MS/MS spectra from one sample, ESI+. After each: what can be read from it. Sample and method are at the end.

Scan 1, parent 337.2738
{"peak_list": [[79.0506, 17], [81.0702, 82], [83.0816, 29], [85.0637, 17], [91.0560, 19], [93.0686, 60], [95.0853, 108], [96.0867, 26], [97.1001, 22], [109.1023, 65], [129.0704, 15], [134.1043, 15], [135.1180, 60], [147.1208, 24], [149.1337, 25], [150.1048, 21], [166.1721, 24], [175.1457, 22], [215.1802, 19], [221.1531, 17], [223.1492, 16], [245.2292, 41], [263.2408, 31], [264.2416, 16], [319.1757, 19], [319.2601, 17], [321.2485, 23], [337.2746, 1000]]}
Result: Tentatively the lipid MG 18:2 (C21H38O4, [M+H-H2O]+). RT 489 s.

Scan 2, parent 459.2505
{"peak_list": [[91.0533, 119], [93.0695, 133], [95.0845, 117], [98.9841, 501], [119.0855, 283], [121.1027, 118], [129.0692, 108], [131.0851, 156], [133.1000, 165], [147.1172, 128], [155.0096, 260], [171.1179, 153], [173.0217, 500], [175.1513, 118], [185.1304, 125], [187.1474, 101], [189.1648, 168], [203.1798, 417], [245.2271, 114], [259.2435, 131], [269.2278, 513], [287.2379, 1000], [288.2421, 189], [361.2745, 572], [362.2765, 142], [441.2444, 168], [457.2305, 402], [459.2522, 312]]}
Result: Tentatively the lipid LPA 20:4 (C23H39O7P, [M+H]+). RT 491 s.
Peak assignments: 91.0533: C7H7+; 93.0695: C7H9+; 98.9841: H4O4P+; 119.0855: C9H11+; 129.0692: C10H9+; 131.0851: C10H11+; 147.1172: C11H15+; 155.0096: C3H8O5P+; 173.0217: C3H10O6P+; 187.1474: C14H19+; 189.1648: C14H21+; 203.1798: C15H23+; 245.2271: C18H29+; 287.2379: C20H31O+; 361.2745: C23H37O3+; 459.2522: precursor

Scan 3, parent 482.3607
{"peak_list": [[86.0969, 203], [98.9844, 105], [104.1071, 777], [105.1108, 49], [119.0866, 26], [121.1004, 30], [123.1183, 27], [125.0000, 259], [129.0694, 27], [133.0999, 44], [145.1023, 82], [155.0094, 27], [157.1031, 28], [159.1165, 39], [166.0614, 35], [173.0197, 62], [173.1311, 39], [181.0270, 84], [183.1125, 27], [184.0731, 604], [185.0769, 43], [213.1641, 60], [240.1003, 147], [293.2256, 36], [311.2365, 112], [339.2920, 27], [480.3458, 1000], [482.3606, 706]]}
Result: Likely the lipid LPC O-16:0 (C24H52NO6P, [M+H]+). RT 492 s.
Peak assignments: 86.0969: C5H12N+; 98.9844: H4O4P+; 104.1071: C5H14NO+; 125.0000: C2H6O4P+; 181.0270: C5H10O5P+; 213.1641: C16H21+; 240.1003: C8H19NO5P+; 482.3606: precursor

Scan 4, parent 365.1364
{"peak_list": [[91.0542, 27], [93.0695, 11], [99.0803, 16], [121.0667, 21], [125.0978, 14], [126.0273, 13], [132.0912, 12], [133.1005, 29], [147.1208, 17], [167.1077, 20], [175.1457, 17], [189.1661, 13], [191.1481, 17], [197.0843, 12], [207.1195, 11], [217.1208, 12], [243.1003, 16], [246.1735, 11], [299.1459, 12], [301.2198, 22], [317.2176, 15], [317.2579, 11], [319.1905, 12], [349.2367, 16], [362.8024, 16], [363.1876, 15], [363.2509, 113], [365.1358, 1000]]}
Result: Fragments with one fitting formula: 99.0803 C6H11O+, 93.0695 C7H9+, 91.0542 C7H7+. No confident formula. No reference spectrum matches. RT 493 s.

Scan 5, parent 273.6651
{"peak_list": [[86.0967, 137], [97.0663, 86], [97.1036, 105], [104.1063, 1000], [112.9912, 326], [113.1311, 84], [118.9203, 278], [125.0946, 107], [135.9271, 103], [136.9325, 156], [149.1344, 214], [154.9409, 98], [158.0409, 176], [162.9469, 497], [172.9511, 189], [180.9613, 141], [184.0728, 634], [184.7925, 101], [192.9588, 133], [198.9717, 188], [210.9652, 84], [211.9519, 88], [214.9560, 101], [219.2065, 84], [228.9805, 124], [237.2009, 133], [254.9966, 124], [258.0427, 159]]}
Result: Reads as inorganic or metal-containing ion. A better scan would help confirm this. RT 495 s.

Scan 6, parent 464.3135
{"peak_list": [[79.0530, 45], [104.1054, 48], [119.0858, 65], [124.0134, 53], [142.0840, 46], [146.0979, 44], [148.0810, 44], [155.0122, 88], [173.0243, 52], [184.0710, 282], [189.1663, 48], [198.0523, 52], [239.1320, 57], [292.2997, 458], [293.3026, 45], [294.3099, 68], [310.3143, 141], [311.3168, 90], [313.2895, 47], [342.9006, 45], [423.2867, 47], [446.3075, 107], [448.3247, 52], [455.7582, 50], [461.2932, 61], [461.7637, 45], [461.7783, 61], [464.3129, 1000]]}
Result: Tentatively the lipid LPE O-18:2 (C23H46NO6P, [M+H]+). RT 496 s.

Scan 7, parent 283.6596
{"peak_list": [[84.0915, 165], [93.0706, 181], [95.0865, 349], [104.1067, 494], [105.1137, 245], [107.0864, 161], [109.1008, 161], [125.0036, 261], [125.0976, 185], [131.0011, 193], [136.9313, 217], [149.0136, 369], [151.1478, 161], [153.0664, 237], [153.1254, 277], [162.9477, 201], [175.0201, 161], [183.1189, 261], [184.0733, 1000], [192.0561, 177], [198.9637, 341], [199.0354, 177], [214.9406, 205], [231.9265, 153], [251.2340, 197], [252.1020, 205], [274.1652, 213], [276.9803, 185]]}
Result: No confident formula. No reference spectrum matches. RT 496 s.

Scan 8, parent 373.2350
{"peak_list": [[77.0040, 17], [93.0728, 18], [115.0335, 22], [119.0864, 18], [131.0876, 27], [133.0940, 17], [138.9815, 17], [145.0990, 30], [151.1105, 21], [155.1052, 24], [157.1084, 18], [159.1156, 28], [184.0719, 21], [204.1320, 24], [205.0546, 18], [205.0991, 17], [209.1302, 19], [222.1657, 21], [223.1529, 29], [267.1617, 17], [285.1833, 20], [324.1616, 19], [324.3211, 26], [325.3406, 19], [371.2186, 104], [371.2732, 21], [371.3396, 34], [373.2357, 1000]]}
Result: Best ion formula, uncertain: C21H34NaO4+. RT 499 s.

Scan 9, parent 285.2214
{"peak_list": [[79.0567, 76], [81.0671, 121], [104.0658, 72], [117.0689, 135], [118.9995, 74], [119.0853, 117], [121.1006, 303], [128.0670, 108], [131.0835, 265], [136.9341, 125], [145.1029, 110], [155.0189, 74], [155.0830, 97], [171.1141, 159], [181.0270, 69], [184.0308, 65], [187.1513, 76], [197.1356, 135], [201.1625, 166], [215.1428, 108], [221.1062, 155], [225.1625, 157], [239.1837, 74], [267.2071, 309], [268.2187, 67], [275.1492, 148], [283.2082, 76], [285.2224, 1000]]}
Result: Best ion formula, uncertain: C20H29O+. RT 501 s.

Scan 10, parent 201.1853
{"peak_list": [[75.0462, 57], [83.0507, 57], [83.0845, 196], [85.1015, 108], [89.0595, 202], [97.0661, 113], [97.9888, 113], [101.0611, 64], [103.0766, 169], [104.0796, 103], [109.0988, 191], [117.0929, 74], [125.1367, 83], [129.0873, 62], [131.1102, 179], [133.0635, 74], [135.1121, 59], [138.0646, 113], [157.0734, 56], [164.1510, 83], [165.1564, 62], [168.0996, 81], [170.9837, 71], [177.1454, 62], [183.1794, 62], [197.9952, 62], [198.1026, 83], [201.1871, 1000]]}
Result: Fragments with one fitting formula: 89.0595 C4H9O2+, 85.1015 C6H13+. No confident formula. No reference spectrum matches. RT 503 s.

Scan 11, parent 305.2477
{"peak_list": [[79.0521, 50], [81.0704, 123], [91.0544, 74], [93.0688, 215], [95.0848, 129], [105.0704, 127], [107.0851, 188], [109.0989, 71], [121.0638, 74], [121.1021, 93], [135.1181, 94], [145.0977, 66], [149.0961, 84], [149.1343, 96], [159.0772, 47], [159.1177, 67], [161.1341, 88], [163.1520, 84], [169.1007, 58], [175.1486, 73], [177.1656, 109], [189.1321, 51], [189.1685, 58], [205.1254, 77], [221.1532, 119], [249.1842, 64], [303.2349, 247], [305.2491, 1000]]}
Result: Ion formula C20H33O2+; adduct and structure open. RT 505 s.

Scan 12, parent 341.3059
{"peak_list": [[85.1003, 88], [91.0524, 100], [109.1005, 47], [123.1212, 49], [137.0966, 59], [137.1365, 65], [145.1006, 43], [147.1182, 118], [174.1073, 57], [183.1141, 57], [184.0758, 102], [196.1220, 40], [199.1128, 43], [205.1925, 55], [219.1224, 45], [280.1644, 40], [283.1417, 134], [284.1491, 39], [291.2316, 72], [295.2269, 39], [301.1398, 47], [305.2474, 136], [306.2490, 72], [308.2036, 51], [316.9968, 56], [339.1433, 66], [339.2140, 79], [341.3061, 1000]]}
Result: Fragments with one fitting formula: 137.0966 C9H13O+. No confident formula. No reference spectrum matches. RT 507 s.

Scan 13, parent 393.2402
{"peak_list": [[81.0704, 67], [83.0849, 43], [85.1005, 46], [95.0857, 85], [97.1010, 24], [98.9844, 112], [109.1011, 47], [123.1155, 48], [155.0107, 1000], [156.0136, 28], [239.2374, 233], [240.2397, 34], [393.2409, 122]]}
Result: Best ion formula, uncertain: C19H38O6P+. RT 510 s.
Candidates for C19H37O6P [M+H]+, with the chance of each: CPA(16:0/0:0), CCCCCCCCCCCCCCCC(=O)OCC1COP(=O)(O)O1 (0.44); none of these (0.56)
Peak assignments: 81.0704: C6H9+; 83.0849: C6H11+; 85.1005: C6H13+; 95.0857: C7H11+; 98.9844: H4O4P+; 109.1011: C8H13+; 155.0107: C3H8O5P+; 239.2374: C16H31O+; 393.2409: precursor

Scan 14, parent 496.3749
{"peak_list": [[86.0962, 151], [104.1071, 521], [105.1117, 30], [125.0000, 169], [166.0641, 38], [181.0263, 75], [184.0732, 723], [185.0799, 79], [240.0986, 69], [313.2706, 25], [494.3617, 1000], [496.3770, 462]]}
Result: Ion formula C25H55NO6P+; adduct and structure open. Likely class: Glycerophospholipids. RT 512 s.
Peak assignments: 86.0962: C5H12N+; 104.1071: C5H14NO+; 125.0000: C2H6O4P+; 181.0263: C5H10O5P+; 240.0986: C8H19NO5P+; 496.3770: precursor

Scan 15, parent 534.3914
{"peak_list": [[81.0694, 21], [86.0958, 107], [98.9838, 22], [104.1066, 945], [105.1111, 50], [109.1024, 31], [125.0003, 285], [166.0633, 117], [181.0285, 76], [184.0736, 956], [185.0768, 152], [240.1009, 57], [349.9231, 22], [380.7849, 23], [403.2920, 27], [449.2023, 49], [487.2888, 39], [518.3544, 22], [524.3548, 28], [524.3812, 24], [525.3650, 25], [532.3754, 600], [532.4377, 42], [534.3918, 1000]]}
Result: Likely formula C28H56NO6P ([M+H]+, ion C28H57NO6P+). Likely class: Glycerophospholipids. RT 514 s.
Peak assignments: 86.0958: C5H12N+; 104.1066: C5H14NO+; 125.0003: C2H6O4P+; 166.0633: C5H13NO3P+; 534.3918: precursor

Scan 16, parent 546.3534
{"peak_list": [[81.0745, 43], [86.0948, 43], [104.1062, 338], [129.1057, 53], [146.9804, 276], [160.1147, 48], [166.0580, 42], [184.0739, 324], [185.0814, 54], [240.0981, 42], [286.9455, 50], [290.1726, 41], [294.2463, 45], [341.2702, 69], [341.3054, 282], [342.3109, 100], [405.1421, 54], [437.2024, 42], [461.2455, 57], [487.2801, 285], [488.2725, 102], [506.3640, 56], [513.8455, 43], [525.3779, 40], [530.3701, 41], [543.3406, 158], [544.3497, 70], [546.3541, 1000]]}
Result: Ion formula C26H54NNaO7P+; adduct and structure open. RT 515 s.

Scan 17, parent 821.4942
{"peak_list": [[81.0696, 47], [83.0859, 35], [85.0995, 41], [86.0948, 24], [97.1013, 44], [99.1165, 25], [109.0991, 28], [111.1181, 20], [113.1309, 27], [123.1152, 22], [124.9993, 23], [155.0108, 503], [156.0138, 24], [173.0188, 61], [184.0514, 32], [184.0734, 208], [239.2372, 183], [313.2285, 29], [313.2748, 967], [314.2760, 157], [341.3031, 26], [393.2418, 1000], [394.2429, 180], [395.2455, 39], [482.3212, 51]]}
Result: Best ion formula, uncertain: C38H79O14P2+. RT 515 s.
Peak assignments: 81.0696: C6H9+; 97.1013: C7H13+; 155.0108: C3H8O5P+; 239.2372: C16H31O+; 313.2748: C19H37O3+; 393.2418: C26H33O3+

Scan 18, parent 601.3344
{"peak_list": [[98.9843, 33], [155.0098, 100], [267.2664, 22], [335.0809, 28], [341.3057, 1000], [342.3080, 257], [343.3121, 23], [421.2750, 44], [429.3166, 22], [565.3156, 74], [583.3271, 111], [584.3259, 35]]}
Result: Likely the lipid LPI 18:0 (C27H53O12P, [M+H]+). RT 518 s.
Peak assignments: 155.0098: C3H8O5P+; 341.3057: C21H41O3+; 565.3156: C27H50O10P+

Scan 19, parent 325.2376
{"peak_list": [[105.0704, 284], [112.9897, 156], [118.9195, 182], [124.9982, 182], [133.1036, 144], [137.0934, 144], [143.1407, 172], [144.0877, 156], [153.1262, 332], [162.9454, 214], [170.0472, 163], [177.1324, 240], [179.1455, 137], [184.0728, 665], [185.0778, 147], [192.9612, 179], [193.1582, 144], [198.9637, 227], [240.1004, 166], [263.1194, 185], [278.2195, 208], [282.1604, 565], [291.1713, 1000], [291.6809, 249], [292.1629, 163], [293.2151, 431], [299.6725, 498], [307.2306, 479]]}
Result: Fragments with one fitting formula: 105.0704 C8H9+. No confident formula. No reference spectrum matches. RT 519 s.

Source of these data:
Source: Homo sapiens
MS platform: maXis 4G
Preparation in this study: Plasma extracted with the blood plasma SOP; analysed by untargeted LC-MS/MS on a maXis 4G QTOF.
Clinical group: healthy
Material: blood plasma
Data set: Nobel twin study blood plasma
Keywords: blood, serum, twins, NAFLD, Cirrhosis
